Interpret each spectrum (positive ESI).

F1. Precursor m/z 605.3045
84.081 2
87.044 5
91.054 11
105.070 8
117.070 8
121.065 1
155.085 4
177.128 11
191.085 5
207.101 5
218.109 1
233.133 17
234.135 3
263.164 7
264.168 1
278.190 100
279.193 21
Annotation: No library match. No formula scored well. By mass alone: 117.070 C9H9+, 105.070 C8H9+, 91.054 C7H7+, 87.044 C4H7O2+. Observed at 176 s.

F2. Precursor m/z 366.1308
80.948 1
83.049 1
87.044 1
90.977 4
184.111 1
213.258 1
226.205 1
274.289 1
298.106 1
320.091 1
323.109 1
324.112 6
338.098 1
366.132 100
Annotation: Composition C19H21NNaO5+; not identified further. This ion alone may not settle the call. Observed at 197 s.

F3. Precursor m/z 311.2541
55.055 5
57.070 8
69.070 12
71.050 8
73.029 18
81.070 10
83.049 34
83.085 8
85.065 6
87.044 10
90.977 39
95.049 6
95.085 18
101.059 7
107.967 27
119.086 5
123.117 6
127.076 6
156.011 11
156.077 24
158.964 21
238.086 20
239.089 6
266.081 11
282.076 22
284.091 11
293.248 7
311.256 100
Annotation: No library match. No formula scored well. By mass alone: 95.085 C7H11+, 87.044 C4H7O2+, 83.085 C6H11+, 81.070 C6H9+, 73.029 C3H5O2+, 69.070 C5H9+, 57.070 C4H9+, 55.055 C4H7+. Observed at 283 s.

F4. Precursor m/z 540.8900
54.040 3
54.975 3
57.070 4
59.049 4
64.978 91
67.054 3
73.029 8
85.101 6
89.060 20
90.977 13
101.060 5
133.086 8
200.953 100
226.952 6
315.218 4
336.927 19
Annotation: Reads as inorganic or metal-containing ion. Confidence 0.80. Observed at 307 s.

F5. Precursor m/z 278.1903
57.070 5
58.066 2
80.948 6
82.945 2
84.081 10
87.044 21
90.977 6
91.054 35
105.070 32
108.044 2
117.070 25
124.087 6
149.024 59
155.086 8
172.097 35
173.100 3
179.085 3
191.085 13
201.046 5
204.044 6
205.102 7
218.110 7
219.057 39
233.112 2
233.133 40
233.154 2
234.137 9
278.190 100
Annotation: Composition C20H24N+; not identified further. Observed at 320 s.

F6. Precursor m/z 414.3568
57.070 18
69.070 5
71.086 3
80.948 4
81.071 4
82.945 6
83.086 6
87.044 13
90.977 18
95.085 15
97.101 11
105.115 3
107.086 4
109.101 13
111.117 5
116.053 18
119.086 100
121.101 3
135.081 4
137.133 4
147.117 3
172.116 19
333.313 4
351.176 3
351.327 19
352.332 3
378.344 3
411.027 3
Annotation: Ion C24H48NO4+, likely [M+NH4]+ of C24H44O4; structure open. This scan alone may not settle the call. Confidence 0.79. Observed at 322 s.
Peaks:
m/z 57.070 C4H9+
m/z 69.070 C5H9+
m/z 81.071 C6H9+
m/z 83.086 C6H11+
m/z 87.044 C4H7O2+
m/z 95.085 C7H11+
m/z 97.101 C7H13+
m/z 109.101 C8H13+
m/z 111.117 C8H15+
m/z 119.086 C9H11+
m/z 137.133 C10H17+
m/z 351.327 C23H43O2+ loss of CH5NO2

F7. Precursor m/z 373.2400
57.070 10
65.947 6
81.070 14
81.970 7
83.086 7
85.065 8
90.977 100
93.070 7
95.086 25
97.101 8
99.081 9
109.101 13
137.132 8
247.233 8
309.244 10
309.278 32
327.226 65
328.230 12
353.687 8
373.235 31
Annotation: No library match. No formula scored well. By mass alone: 109.101 C8H13+, 97.101 C7H13+, 95.086 C7H11+, 93.070 C7H9+, 83.086 C6H11+, 81.070 C6H9+, 57.070 C4H9+. Observed at 331 s.

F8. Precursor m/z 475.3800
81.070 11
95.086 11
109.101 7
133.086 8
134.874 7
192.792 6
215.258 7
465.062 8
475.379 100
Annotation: Ion formula probably C30H51O4+. This ion alone may not settle the call. Confidence 0.68. Observed at 333 s.
Peaks:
m/z 81.070 C6H9+
m/z 95.086 C7H11+
m/z 109.101 C8H13+
m/z 475.379 precursor

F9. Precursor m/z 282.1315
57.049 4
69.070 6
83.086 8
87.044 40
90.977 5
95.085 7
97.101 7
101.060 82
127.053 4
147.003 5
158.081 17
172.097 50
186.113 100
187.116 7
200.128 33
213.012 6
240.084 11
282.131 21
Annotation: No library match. No formula scored well. Losses from the precursor: C3H6 to 240.084. By mass alone: 97.101 C7H13+, 87.044 C4H7O2+, 83.086 C6H11+, 69.070 C5H9+. Observed at 456 s.

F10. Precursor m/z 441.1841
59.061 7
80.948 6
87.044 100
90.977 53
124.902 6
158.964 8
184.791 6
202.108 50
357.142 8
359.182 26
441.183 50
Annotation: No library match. No formula scored well. By mass alone: 87.044 C4H7O2+, 59.061 C2H7N2+. Observed at 460 s.

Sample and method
Sample origin: Homo sapiens
Instrument: Q Exactive
Extract: ethanol-water (9:1)
Run type: standard
Method: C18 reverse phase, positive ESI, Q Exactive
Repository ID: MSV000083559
